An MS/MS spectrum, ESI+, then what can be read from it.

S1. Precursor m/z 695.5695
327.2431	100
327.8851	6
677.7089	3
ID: Composition C47H76NaO2+; not identified further. A better scan would help confirm this. Some main peaks are unassigned, so the spectrum may be mixed. Observed at 71.4 min.

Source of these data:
Source: Homo sapiens
Mass spectrometer: LTQ Orbitrap Velos
Preparation in this study: MPLEx chloroform/methanol extraction of cells, lipid (organic) phase dried; LC-MS/MS lipidomics in positive mode on a C18 HSS T3 column, LTQ Orbitrap Velos.
Material: primary lung fibroblasts
Treatment: mock infection (control)
Time: 0 h
Method: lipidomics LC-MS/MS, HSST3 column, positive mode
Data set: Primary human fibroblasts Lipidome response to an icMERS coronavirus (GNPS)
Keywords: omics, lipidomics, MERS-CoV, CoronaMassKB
